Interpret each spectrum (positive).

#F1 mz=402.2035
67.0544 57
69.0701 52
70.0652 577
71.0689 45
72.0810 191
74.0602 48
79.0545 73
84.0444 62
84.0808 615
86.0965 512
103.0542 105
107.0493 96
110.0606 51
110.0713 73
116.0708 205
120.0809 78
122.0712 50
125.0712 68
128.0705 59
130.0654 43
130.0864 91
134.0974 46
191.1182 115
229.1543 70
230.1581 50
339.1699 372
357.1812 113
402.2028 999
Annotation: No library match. Candidate ion formulas, none certain: C21H28N3O5+ 0.43. Mass differences fit CH3NO to 357.1812. By mass alone: 130.0864 C6H12NO2+, 130.0654 C9H8N+, 128.0705 C6H10NO2+, 125.0712 C6H9N2O+, 122.0712 C6H8N3+, 120.0809 C8H10N+, 116.0708 C5H10NO2+, 110.0713 C5H8N3+, 110.0606 C6H8NO+, 107.0493 C7H7O+, 103.0542 C8H7+, 86.0965 C5H12N+, 84.0808 C5H10N+, 84.0444 C4H6NO+, 79.0545 C6H7+, 74.0602 C3H8NO+, 72.0810 C4H10N+, 70.0652 C4H8N+, 69.0701 C5H9+, 67.0544 C5H7+. Often a marker: 86.0965 (leucine or isoleucine immonium), 84.0808 (lysine or pipecolate immonium), 70.0652 (proline immonium); isomers are possible. It comes off at 215 s.

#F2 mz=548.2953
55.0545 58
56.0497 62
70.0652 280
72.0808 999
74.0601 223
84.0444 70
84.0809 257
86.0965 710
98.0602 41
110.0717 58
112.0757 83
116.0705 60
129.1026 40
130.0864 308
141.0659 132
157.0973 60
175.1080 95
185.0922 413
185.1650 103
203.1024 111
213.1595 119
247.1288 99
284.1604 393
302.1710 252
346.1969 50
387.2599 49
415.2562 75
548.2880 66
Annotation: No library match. Formula: undetermined. By mass alone: 157.0973 C7H13N2O2+, 141.0659 C6H9N2O2+, 130.0864 C6H12NO2+, 116.0705 C5H10NO2+, 112.0757 C6H10NO+, 110.0717 C5H8N3+, 86.0965 C5H12N+, 84.0809 C5H10N+, 84.0444 C4H6NO+, 74.0601 C3H8NO+, 72.0808 C4H10N+, 70.0652 C4H8N+, 56.0497 C3H6N+, 55.0545 C4H7+. Often a marker: 86.0965 (leucine or isoleucine immonium), 84.0809 (lysine or pipecolate immonium), 70.0652 (proline immonium); isomers are possible. It comes off at 203 s.

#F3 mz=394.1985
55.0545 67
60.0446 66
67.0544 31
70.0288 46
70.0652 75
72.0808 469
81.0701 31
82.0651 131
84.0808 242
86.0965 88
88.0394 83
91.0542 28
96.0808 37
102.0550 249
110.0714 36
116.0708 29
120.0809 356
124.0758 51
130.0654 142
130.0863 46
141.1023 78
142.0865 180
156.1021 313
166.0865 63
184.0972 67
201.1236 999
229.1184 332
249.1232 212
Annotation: Likely Glu-Val-Phe, CC(C)C(NC(=O)C(N)CCC(=O)O)C(=O)NC(Cc1ccccc1)C(=O)O or a close isomer (C19H27N3O6, [M+H]+). It comes off at 241 s.
Annotated peaks: 55.0545: C4H7+; 60.0446: C2H6NO+; 70.0288: C3H4NO+; 70.0652: C4H8N+; 72.0808: C4H10N+; 82.0651: C5H8N+; 84.0808: C5H10N+; 86.0965: C5H12N+; 88.0394: C3H6NO2+; 102.0550: C4H8NO2+; 120.0809: C8H10N+; 124.0758: C7H10NO+; 130.0654: C9H8N+; 130.0863: C6H12NO2+; 141.1023: C7H13N2O+; 142.0865: C7H12NO2+; 156.1021: C8H14NO2+; 166.0865: C9H12NO2+; 184.0972: C9H14NO3+; 201.1236: C9H17N2O3+; 229.1184: C10H17N2O4+; 249.1232: C13H17N2O3+

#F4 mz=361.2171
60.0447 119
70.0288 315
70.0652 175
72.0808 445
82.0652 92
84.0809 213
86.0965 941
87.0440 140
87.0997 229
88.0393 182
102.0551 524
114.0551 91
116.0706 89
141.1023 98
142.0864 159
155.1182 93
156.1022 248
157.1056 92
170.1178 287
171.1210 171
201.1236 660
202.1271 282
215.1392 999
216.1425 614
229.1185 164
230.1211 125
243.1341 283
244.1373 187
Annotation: Ion C16H30N3O6+, likely [M+H]+ of C16H29N3O6; structure open. The selected precursor is its M+1 isotope peak. It comes off at 228 s.

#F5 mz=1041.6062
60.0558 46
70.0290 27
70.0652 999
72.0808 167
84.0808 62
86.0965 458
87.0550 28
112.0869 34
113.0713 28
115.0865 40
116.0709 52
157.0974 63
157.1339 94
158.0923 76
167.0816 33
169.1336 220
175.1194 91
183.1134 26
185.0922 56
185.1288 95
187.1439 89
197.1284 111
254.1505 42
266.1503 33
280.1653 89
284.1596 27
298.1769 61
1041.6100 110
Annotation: Ion formula probably C45H81N14O14+. It comes off at 227 s.
Annotated peaks: 70.0652: C4H8N+; 72.0808: C4H10N+; 84.0808: C5H10N+; 86.0965: C5H12N+; 116.0709: C5H10NO2+; 157.0974: C7H13N2O2+; 157.1339: C8H17N2O+; 158.0923: C6H12N3O2+; 169.1336: C9H17N2O+; 175.1194: C6H15N4O2+; 185.0922: C8H13N2O3+; 185.1288: C9H17N2O2+; 187.1439: C9H19N2O2+; 197.1284: C10H17N2O2+; 254.1505: C12H20N3O3+; 280.1653: C14H22N3O3+; 1041.6100: C45H81N14O14+ precursor

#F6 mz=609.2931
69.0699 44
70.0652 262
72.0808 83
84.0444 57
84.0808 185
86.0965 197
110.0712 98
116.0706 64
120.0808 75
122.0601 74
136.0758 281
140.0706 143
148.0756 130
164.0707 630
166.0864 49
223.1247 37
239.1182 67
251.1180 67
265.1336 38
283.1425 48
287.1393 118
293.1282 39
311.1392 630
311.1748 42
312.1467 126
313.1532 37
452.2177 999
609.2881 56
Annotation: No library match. Formula: undetermined. By mass alone: 140.0706 C7H10NO2+, 136.0758 C8H10NO+, 122.0601 C7H8NO+, 120.0808 C8H10N+, 116.0706 C5H10NO2+, 110.0712 C5H8N3+, 86.0965 C5H12N+, 84.0808 C5H10N+, 84.0444 C4H6NO+, 72.0808 C4H10N+, 70.0652 C4H8N+. Often a marker: 136.0758 (tyrosine immonium), 86.0965 (leucine or isoleucine immonium), 84.0808 (lysine or pipecolate immonium); isomers are possible. It comes off at 245 s.

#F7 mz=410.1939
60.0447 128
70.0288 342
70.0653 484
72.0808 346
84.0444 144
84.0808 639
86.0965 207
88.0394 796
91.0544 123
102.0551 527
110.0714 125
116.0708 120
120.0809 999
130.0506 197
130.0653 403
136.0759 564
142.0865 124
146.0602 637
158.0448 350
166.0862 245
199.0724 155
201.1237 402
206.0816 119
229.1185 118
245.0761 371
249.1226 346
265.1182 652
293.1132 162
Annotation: [M+H]+ of C19H27N3O7; a weak lead is Tyr-Val-Glu, CC(C)C(NC(=O)C(N)Cc1ccc(O)cc1)C(=O)NC(CCC(=O)O)C(=O)O or something close to it. It comes off at 204 s.
Annotated peaks: 60.0447: C2H6NO+; 70.0288: C3H4NO+; 70.0653: C4H8N+; 72.0808: C4H10N+; 84.0444: C4H6NO+; 84.0808: C5H10N+; 86.0965: C5H12N+; 88.0394: C3H6NO2+; 91.0544: C7H7+; 102.0551: C4H8NO2+; 110.0714: C5H8N3+; 116.0708: C5H10NO2+; 120.0809: C8H10N+; 130.0506: C5H8NO3+; 130.0653: C9H8N+; 136.0759: C8H10NO+; 142.0865: C7H12NO2+; 146.0602: C9H8NO+; 158.0448: C6H8NO4+; 166.0862: C9H12NO2+; 199.0724: C8H11N2O4+; 201.1237: C9H17N2O3+; 206.0816: C11H12NO3+; 229.1185: C10H17N2O4+; 245.0761: C9H13N2O6+; 249.1226: C13H17N2O3+; 265.1182: C13H17N2O4+; 293.1132: C14H17N2O5+

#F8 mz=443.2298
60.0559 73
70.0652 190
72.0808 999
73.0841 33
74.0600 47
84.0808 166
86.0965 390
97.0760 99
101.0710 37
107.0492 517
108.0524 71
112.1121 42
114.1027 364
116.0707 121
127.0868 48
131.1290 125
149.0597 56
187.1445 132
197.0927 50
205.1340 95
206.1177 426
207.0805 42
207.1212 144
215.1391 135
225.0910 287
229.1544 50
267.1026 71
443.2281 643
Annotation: Ion C23H31N4O5+, likely [M+H]+ of C23H30N4O5; structure open. A better scan would help confirm this. It comes off at 245 s.
Annotated peaks: 70.0652: C4H8N+; 72.0808: C4H10N+; 74.0600: C3H8NO+; 84.0808: C5H10N+; 86.0965: C5H12N+; 97.0760: C5H9N2+; 107.0492: C7H7O+; 112.1121: C7H14N+; 114.1027: C5H12N3+; 116.0707: C5H10NO2+; 127.0868: C6H11N2O+; 131.1290: C5H15N4+; 149.0597: C9H9O2+; 187.1445: C9H19N2O2+; 197.0927: C9H13N2O3+; 205.1340: C12H17N2O+; 206.1177: C12H16NO2+; 207.0805: C15H11O+; 215.1391: C10H19N2O3+; 225.0910: C15H13O2+; 229.1544: C11H21N2O3+; 267.1026: C17H15O3+; 443.2281: C23H31N4O5+ precursor

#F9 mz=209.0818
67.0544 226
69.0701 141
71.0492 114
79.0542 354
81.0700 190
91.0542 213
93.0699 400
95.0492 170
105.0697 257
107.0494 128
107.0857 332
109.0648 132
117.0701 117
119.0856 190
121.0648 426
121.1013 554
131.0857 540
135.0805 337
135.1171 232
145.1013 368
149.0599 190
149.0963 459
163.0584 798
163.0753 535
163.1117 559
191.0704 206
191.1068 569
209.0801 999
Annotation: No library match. Formula: undetermined. Mass differences fit H2O to 191.0704, CH2O2 to 163.0753, C2H4O2 to 149.0599, C2H2O3 to 135.0805. By mass alone: 149.0963 C10H13O+, 135.0805 C9H11O+, 131.0857 C10H11+, 121.1013 C9H13+, 121.0648 C8H9O+, 119.0856 C9H11+, 117.0701 C9H9+, 109.0648 C7H9O+, 107.0857 C8H11+, 107.0494 C7H7O+, 105.0697 C8H9+, 95.0492 C6H7O+, 93.0699 C7H9+, 91.0542 C7H7+, 81.0700 C6H9+, 79.0542 C6H7+, 71.0492 C4H7O+, 69.0701 C5H9+, 67.0544 C5H7+. Often a marker: 91.0542 (benzyl or tropylium); isomers are possible. It comes off at 233 s.

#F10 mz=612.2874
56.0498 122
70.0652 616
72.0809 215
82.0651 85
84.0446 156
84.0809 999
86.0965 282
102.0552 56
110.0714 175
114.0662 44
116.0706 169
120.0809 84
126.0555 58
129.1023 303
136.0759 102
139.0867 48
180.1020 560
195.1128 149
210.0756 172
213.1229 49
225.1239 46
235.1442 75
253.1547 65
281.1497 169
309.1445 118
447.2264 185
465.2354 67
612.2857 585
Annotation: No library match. Formula: undetermined. By mass alone: 136.0759 C8H10NO+, 129.1023 C6H13N2O+, 126.0555 C6H8NO2+, 120.0809 C8H10N+, 116.0706 C5H10NO2+, 110.0714 C5H8N3+, 102.0552 C4H8NO2+, 86.0965 C5H12N+, 84.0809 C5H10N+, 84.0446 C4H6NO+, 82.0651 C5H8N+, 72.0809 C4H10N+, 70.0652 C4H8N+, 56.0498 C3H6N+. Often a marker: 110.0714 (histidine immonium), 86.0965 (leucine or isoleucine immonium), 84.0809 (lysine or pipecolate immonium); isomers are possible. It comes off at 225 s.

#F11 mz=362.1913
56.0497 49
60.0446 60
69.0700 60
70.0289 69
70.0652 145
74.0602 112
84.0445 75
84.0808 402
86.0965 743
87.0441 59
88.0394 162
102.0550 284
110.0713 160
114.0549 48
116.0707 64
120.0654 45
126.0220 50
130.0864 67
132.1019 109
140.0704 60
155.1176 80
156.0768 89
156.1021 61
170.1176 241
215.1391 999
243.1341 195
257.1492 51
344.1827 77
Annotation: Ion C15H28N3O7+, likely [M+H]+ of C15H27N3O7; structure open. It comes off at 203 s.
Annotated peaks: 56.0497: C3H6N+; 60.0446: C2H6NO+; 69.0700: C5H9+; 70.0289: C3H4NO+; 70.0652: C4H8N+; 74.0602: C3H8NO+; 84.0445: C4H6NO+; 84.0808: C5H10N+; 86.0965: C5H12N+; 87.0441: C4H7O2+; 88.0394: C3H6NO2+; 102.0550: C4H8NO2+; 110.0713: C5H8N3+; 114.0549: C5H8NO2+; 116.0707: C5H10NO2+; 120.0654: C4H10NO3+; 130.0864: C6H12NO2+; 132.1019: C6H14NO2+; 140.0704: C7H10NO2+; 155.1176: C8H15N2O+; 156.0768: C6H10N3O2+; 156.1021: C8H14NO2+; 170.1176: C9H16NO2+; 215.1391: C10H19N2O3+; 243.1341: C11H19N2O4+; 257.1492: C12H21N2O4+; 344.1827: C15H26N3O6+ (loss of H2O)

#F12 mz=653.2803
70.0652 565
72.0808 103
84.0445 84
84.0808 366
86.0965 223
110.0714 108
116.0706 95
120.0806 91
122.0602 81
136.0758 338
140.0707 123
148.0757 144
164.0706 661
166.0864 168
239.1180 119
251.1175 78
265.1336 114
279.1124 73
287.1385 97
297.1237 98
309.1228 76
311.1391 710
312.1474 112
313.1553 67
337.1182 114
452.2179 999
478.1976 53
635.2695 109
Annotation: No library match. Formula: undetermined. Mass differences fit H2O to 635.2695. By mass alone: 140.0707 C7H10NO2+, 136.0758 C8H10NO+, 122.0602 C7H8NO+, 120.0806 C8H10N+, 116.0706 C5H10NO2+, 110.0714 C5H8N3+, 86.0965 C5H12N+, 84.0808 C5H10N+, 84.0445 C4H6NO+, 72.0808 C4H10N+, 70.0652 C4H8N+. Often a marker: 136.0758 (tyrosine immonium), 86.0965 (leucine or isoleucine immonium), 84.0808 (lysine or pipecolate immonium); isomers are possible. It comes off at 232 s.

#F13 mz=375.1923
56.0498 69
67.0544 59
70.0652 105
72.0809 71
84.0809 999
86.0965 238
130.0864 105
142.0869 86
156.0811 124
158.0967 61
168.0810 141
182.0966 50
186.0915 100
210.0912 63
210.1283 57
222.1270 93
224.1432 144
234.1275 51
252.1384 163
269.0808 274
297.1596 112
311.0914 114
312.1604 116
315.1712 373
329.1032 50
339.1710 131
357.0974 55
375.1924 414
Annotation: Ion C20H27N2O5+, likely [M+H]+ of C20H26N2O5; structure open. A better scan would help confirm this. It comes off at 234 s.
Annotated peaks: 56.0498: C3H6N+; 67.0544: C5H7+; 70.0652: C4H8N+; 72.0809: C4H10N+; 84.0809: C5H10N+; 86.0965: C5H12N+; 130.0864: C6H12NO2+; 142.0869: C7H12NO2+; 156.0811: C11H10N+; 158.0967: C11H12N+; 168.0810: C12H10N+; 182.0966: C13H12N+; 186.0915: C12H12NO+; 210.0912: C14H12NO+; 210.1283: C15H16N+; 222.1270: C16H16N+; 224.1432: C16H18N+; 234.1275: C17H16N+; 252.1384: C17H18NO+; 297.1596: C18H21N2O2+ (loss of C2H6O3); 312.1604: C19H22NO3+ (loss of CH5NO2); 315.1712: C18H23N2O3+ (loss of C2H4O2); 339.1710: C20H23N2O3+ (loss of 2 H2O); 375.1924: C20H27N2O5+ precursor

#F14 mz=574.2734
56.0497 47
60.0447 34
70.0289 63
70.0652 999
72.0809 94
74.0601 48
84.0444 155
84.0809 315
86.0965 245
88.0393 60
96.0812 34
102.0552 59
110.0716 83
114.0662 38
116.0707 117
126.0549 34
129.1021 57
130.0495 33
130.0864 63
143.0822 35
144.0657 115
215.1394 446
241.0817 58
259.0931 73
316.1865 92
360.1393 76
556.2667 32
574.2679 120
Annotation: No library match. Candidate ion formulas, none certain: C24H40N5O11+ 0.47. By mass alone: 144.0657 C6H10NO3+, 130.0864 C6H12NO2+, 129.1021 C6H13N2O+, 116.0707 C5H10NO2+, 110.0716 C5H8N3+, 102.0552 C4H8NO2+, 88.0393 C3H6NO2+, 86.0965 C5H12N+, 84.0809 C5H10N+, 84.0444 C4H6NO+, 72.0809 C4H10N+, 70.0652 C4H8N+, 70.0289 C3H4NO+. Often a marker: 86.0965 (leucine or isoleucine immonium), 84.0809 (lysine or pipecolate immonium), 84.0444 (glutamate or glutamine fragment); isomers are possible. It comes off at 199 s.

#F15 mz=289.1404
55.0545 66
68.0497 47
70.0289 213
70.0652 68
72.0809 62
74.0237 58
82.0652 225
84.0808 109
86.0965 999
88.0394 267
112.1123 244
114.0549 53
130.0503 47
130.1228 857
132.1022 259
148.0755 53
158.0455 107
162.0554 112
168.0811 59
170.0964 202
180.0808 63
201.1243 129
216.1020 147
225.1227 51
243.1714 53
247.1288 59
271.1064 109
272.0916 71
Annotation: Ion C12H21N2O6+, likely [M+H]+ of C12H20N2O6; structure open. Class: Carboxylic acids and derivatives. It comes off at 218 s.
Annotated peaks: 55.0545: C4H7+; 68.0497: C4H6N+; 70.0289: C3H4NO+; 70.0652: C4H8N+; 72.0809: C4H10N+; 74.0237: C2H4NO2+; 82.0652: C5H8N+; 84.0808: C5H10N+; 86.0965: C5H12N+; 88.0394: C3H6NO2+; 112.1123: C7H14N+; 114.0549: C5H8NO2+; 130.0503: C5H8NO3+; 130.1228: C7H16NO+; 132.1022: C6H14NO2+; 148.0755: C9H10NO+; 158.0455: C6H8NO4+; 162.0554: C9H8NO2+; 201.1243: C9H17N2O3+ (loss of C3H4O3); 225.1227: C11H17N2O3+ (loss of CH2O2 + H2O); 247.1288: C10H19N2O5+ (loss of C2H2O); 271.1064: C12H17NO6+•

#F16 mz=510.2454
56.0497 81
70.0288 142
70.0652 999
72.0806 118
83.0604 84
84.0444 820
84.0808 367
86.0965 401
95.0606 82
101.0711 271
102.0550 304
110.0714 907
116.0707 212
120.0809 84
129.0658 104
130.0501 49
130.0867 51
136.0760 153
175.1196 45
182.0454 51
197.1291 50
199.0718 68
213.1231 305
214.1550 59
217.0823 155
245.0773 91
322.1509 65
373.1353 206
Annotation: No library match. Candidate ion formulas, none certain: C24H36N3O9+ 0.42. By mass alone: 136.0760 C8H10NO+, 130.0867 C6H12NO2+, 129.0658 C5H9N2O2+, 120.0809 C8H10N+, 116.0707 C5H10NO2+, 110.0714 C5H8N3+, 102.0550 C4H8NO2+, 101.0711 C4H9N2O+, 95.0606 C5H7N2+, 86.0965 C5H12N+, 84.0808 C5H10N+, 84.0444 C4H6NO+, 83.0604 C4H7N2+, 72.0806 C4H10N+, 70.0652 C4H8N+, 70.0288 C3H4NO+, 56.0497 C3H6N+. Often a marker: 136.0760 (tyrosine immonium), 110.0714 (histidine immonium), 86.0965 (leucine or isoleucine immonium); isomers are possible. It comes off at 208 s.

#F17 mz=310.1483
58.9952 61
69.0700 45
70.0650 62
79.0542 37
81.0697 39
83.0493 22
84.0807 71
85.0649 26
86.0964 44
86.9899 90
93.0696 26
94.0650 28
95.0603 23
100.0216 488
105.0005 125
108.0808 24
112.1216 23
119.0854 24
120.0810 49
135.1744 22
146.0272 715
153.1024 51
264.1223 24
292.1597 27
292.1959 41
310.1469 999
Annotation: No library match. Candidate ion formulas, none certain: C16H24NO3S+ 0.55. The first would be C16H23NO3S as [M+H]+. Assuming C16H24NO3S+: peaks explained: 146.0272 C5H8NO2S+, 120.0810 C8H10N+, 105.0005 C3H5O2S+, 100.0216 C4H6NS+, 86.9899 C3H3OS+, 86.0964 C5H12N+, 84.0807 C5H10N+, 81.0697 C6H9+, 79.0542 C6H7+, 70.0650 C4H8N+, 69.0700 C5H9+, 58.9952 C2H3S+. It comes off at 249 s.

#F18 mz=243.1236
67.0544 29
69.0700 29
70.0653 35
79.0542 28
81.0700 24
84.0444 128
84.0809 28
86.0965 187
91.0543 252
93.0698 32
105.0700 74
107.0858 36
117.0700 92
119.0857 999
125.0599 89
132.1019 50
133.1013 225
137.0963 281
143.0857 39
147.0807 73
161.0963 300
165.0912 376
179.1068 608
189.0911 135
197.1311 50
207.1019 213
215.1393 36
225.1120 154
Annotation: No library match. Formula: undetermined. Mass differences fit H2O to 225.1120, 2 H2O to 207.1019, 3 H2O to 189.0911, CH2O2 + H2O to 179.1068. By mass alone: 137.0963 C9H13O+, 133.1013 C10H13+, 132.1019 C6H14NO2+, 125.0599 C7H9O2+, 119.0857 C9H11+, 105.0700 C8H9+, 91.0543 C7H7+, 86.0965 C5H12N+, 84.0444 C4H6NO+. Often a marker: 91.0543 (benzyl or tropylium), 86.0965 (leucine or isoleucine immonium); isomers are possible. It comes off at 235 s.

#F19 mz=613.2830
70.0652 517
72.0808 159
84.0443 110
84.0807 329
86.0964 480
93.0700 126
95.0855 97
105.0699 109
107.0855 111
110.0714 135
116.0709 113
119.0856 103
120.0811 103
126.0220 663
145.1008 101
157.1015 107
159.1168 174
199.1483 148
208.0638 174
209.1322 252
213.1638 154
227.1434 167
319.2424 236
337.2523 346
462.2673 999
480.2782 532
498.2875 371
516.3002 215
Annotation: Composition C26H49N2O10S2+; not identified further. Class: Steroids and steroid derivatives. It comes off at 247 s.
Annotated peaks: 70.0652: C4H8N+; 72.0808: C4H10N+; 84.0443: C4H6NO+; 84.0807: C5H10N+; 86.0964: C5H12N+; 93.0700: C7H9+; 95.0855: C7H11+; 105.0699: C8H9+; 107.0855: C8H11+; 116.0709: C5H10NO2+; 119.0856: C9H11+; 120.0811: C8H10N+; 126.0220: C2H8NO3S+; 145.1008: C11H13+; 157.1015: C12H13+; 159.1168: C12H15+; 199.1483: C15H19+; 208.0638: C7H14NO4S+; 213.1638: C16H21+; 227.1434: C16H19O+; 516.3002: C26H46NO7S+ (loss of H3NO3S)

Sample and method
Organism or sample type: Mus musculus
Acquired on: Q Exactive
Method: Q Exactive
Strain: C57BL/6J
Material: feces
Dataset: Hyperglycemic Gut Antibiotic Resilience
